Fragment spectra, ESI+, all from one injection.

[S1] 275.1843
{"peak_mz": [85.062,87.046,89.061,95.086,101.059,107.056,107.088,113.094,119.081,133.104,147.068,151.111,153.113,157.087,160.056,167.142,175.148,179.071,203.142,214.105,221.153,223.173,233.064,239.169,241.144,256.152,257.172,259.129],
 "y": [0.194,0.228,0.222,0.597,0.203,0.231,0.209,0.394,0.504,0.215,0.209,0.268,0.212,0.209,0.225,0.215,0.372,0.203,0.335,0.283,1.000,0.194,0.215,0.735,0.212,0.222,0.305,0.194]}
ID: Best ion formula, uncertain: C14H27O5+. This scan alone may not settle the call. Some main peaks are unassigned, so the spectrum may be mixed. Retention 191 s.

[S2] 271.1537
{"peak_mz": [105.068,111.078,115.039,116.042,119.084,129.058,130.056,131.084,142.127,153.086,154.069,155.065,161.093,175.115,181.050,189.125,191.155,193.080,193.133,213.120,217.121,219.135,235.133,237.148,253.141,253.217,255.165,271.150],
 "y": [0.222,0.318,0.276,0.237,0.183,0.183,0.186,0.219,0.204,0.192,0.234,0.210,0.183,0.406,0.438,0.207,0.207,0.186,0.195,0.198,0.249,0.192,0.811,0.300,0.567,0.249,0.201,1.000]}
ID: Mass differences fit 2 H2O to 235.133, 3 H2O to 217.121. Low-mass fragments fit 115.039 C5H7O3+. No confident formula. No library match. Retention 191 s.

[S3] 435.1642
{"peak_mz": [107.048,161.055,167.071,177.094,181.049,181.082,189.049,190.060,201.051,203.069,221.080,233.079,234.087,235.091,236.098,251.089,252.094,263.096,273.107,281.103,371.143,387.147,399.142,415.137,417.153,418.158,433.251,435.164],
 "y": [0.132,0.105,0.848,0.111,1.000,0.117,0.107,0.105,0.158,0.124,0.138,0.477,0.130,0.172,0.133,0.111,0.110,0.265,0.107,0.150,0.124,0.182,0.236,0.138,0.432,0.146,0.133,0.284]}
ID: Tentatively Ciwujiatone, COc1cc(C(=O)C2COC(c3cc(OC)c(O)c(OC)c3)C2CO)cc(OC)c1O (C22H26O9, [M+H]+). Likely class: Furanoid lignans. Confidence 0.55. Retention 191 s.
Annotated peaks: 435.164 = C22H27O9+ (precursor); 417.153 = C22H25O8+ (loss of H2O); 399.142 = C22H23O7+ (loss of 2 H2O); 281.103 = C14H17O6+; 252.094 = C20H12+•; 221.080 = C12H13O4+; 203.069 = C12H11O3+; 181.049 = C9H9O4+; 167.071 = C9H11O3+; 107.048 = C7H7O+
Candidates for C22H26O9 [M+H]+, with the chance of each: 55% Ciwujiatone, COc1cc(C(=O)C2COC(c3cc(OC)c(O)c(OC)c3)C2CO)cc(OC)c1O; 45% none of these

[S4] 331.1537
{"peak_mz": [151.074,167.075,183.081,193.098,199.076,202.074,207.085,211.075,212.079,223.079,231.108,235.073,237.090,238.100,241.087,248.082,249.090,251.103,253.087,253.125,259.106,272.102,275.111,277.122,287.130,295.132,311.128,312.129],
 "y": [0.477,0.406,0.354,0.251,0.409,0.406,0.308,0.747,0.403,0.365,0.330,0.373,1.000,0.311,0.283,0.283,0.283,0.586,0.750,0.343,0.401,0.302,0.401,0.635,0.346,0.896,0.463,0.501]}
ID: Ion C19H23O5+, likely [M+H]+ of C19H22O5; structure open. Retention 191 s.

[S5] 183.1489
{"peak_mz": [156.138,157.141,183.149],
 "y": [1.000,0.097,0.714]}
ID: Composition C10H19N2O+; not identified further. This scan alone may not settle the call. Confidence 0.95. Retention 192 s.
Annotated peaks: 183.149 = C10H19N2O+ (precursor); 156.138 = C9H18NO+ (loss of HCN)

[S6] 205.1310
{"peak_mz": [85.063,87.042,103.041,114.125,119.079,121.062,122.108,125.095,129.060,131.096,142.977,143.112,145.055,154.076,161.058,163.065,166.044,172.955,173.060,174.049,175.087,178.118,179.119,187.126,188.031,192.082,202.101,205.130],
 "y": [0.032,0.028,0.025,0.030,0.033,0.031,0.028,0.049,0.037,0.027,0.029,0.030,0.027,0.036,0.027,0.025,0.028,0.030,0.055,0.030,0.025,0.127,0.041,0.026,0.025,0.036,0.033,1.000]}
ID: Best ion formula, uncertain: C10H18N2NaO+. Another ion of the same compound would help confirm this. Retention 192 s.

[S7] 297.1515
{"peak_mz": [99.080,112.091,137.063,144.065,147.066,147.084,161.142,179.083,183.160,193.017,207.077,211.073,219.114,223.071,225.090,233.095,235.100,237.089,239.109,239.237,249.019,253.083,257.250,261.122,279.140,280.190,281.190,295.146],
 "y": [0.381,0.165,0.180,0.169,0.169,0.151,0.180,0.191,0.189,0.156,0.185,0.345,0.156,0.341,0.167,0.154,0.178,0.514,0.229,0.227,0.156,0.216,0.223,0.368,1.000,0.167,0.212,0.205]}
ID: Mass differences fit H2O to 279.140. Low-mass fragments fit 144.065 C6H10NO3+. No confident formula. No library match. Retention 192 s.

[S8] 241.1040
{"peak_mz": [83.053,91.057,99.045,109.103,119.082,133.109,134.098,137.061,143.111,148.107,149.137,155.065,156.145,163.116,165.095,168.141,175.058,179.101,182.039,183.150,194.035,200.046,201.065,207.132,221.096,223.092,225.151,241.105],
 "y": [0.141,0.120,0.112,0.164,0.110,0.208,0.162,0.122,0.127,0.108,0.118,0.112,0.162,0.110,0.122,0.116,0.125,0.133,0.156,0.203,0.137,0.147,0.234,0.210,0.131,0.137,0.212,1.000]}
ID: Best ion formula, uncertain: C10H18NaO5+. Another ion of the same compound would help confirm this. Some main peaks are unassigned, so the spectrum may be mixed. Retention 192 s.

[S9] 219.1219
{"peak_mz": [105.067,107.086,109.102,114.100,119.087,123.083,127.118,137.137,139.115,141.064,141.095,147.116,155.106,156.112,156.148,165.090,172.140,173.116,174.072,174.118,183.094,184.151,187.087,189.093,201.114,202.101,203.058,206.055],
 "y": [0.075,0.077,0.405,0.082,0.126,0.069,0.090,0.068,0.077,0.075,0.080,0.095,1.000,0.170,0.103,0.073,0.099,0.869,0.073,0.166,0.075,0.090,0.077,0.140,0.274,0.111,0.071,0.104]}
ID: Best ion formula, uncertain: C10H19O5+. Confidence 0.57. Retention 193 s.
Annotated peaks: 173.116 = C9H17O3+ (loss of CH2O2); 165.090 = C10H13O2+ (loss of 3 H2O); 155.106 = C9H15O2+ (loss of CH2O2 + H2O); 109.102 = C8H13+; 107.086 = C8H11+

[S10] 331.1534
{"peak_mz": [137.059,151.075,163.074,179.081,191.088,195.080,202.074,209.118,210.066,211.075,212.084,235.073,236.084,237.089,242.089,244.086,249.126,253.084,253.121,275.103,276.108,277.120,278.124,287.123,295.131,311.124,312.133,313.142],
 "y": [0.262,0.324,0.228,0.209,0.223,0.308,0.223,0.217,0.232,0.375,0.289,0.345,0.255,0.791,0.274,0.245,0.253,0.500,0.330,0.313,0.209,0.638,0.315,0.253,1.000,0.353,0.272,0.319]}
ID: Composition C19H23O5+; not identified further. This scan alone may not settle the call. Retention 193 s.

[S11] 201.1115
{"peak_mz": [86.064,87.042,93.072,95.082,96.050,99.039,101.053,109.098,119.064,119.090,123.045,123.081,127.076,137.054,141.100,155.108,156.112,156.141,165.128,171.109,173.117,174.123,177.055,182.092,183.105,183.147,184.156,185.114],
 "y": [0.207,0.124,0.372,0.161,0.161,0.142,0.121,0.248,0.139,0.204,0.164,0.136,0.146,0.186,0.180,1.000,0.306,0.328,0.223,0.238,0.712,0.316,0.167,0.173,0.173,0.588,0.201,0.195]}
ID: Best ion formula, uncertain: C10H17O4+. Some main peaks are unassigned, so the spectrum may be mixed. Retention 194 s.

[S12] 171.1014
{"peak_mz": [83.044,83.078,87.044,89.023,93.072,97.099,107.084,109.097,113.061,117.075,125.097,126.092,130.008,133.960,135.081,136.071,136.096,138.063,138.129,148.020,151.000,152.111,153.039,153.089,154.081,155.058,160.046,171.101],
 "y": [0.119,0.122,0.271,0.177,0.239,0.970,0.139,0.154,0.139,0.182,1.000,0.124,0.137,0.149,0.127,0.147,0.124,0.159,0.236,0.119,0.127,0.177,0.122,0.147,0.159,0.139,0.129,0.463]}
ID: Composition C9H15O3+; not identified further. Some main peaks are unassigned, so the spectrum may be mixed. Retention 195 s.

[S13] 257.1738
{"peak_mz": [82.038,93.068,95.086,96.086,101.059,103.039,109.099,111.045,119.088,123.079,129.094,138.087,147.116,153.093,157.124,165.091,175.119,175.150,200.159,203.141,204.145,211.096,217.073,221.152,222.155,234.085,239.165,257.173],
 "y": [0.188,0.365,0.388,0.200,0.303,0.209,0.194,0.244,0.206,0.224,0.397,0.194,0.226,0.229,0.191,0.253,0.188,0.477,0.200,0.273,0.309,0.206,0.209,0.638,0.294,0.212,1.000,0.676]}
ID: Best ion formula, uncertain: C14H25O4+. This scan alone may not settle the call. Retention 195 s.

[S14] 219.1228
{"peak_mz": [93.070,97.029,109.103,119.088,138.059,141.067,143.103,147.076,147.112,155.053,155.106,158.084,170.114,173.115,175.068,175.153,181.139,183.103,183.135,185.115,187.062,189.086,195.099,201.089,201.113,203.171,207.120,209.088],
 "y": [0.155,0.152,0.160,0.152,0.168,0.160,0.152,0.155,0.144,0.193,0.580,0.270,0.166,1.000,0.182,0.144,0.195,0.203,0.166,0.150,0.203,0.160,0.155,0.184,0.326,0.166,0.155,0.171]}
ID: Ion C10H19O5+, likely [M+H]+ of C10H18O5; structure open. Some main peaks are unassigned, so the spectrum may be mixed. Retention 195 s.

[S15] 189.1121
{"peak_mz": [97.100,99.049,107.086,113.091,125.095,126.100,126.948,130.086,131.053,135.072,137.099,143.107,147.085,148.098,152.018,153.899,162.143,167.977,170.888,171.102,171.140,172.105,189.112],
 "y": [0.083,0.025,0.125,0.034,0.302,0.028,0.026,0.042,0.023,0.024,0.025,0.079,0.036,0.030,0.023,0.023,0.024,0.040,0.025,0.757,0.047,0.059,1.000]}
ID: Tentatively Azelaic acid, O=C(O)CCCCCCCC(=O)O (C9H16O4, [M+H]+). Likely class: Fatty Acyls. Confidence 0.65. Retention 196 s.
Annotated peaks: 189.112 = C9H17O4+ (precursor); 171.102 = C9H15O3+ (loss of H2O); 143.107 = C8H15O2+ (loss of CH2O2); 125.095 = C8H13O+ (loss of CH2O2 + H2O); 107.086 = C8H11+ (loss of CH6O4); 97.100 = C7H13+ (loss of C2H4O4)
Candidates for C9H16O4 [M+H]+, with the chance of each: 65% Azelaic acid, O=C(O)CCCCCCCC(=O)O; 35% none of these

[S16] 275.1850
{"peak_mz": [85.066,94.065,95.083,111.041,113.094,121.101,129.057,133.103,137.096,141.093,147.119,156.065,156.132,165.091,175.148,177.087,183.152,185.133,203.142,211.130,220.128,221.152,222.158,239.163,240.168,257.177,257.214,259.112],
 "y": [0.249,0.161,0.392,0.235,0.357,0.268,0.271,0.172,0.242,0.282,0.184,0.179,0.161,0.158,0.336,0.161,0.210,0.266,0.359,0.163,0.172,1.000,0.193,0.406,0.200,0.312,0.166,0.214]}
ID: Best ion formula, uncertain: C14H27O5+. Some main peaks are unassigned, so the spectrum may be mixed. Retention 196 s.

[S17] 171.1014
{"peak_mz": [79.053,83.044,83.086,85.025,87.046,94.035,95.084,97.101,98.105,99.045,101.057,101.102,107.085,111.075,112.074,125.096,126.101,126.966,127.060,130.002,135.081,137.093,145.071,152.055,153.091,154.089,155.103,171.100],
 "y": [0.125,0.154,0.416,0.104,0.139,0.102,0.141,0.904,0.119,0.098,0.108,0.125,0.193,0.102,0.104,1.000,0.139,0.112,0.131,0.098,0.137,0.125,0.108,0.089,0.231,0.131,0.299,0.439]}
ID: Ion C9H15O3+, likely [M+H]+ of C9H14O3; structure open. Confidence 0.78. Retention 197 s.
Annotated peaks: 171.100 = C9H15O3+ (precursor); 153.091 = C9H13O2+ (loss of H2O); 135.081 = C9H11O+ (loss of 2 H2O); 125.096 = C8H13O+ (loss of CH2O2); 107.085 = C8H11+ (loss of CH2O2 + H2O); 99.045 = C5H7O2+ (loss of C4H8O); 97.101 = C7H13+ (loss of C2H2O3); 83.086 = C6H11+ (loss of C3H4O3)

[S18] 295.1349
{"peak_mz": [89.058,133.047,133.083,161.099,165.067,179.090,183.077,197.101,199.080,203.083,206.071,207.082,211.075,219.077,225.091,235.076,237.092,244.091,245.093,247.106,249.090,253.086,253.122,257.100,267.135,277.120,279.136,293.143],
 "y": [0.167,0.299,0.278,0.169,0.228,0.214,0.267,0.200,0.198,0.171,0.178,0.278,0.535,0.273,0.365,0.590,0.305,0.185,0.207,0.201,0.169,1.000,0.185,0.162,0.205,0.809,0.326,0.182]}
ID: Mass differences fit C6H10O5 to 133.083. No confident formula. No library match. Retention 198 s.

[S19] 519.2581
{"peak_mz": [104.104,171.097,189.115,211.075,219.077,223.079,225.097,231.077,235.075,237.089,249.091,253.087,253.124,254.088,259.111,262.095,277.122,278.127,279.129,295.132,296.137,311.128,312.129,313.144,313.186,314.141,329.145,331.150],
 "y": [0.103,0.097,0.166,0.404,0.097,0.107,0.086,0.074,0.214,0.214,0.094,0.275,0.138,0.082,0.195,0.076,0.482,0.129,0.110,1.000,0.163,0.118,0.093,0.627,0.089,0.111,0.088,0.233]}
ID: Best ion formula, uncertain: C28H39O9+. Confidence 0.64. Retention 198 s.
Annotated peaks: 313.186 = C13H29O8+; 313.144 = C19H21O4+; 311.128 = C19H19O4+; 295.132 = C19H19O3+; 277.122 = C19H17O2+; 259.111 = C19H15O+; 253.087 = C16H13O3+; 249.091 = C17H13O2+; 235.075 = C16H11O2+; 225.097 = C8H17O7+; 211.075 = C14H11O2+
Candidates for C28H40O10 [M+H-H2O]+, with the chance of each: 30% CCC(O)(CC(=O)OC1C(=O)OC2CC3C(C)=CC(=O)C(O)C3(C)C3C4(O)OCC23C1C(C)C4O)C(C)C; 70% none of these

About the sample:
Listed for the study as a whole: Homo sapiens, environmental samples
Acquired on: maXis
Preparation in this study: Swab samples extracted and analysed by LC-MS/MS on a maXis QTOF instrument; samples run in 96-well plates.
Sample: material: house floor surface
Data set: Amazon skin and environmental samples
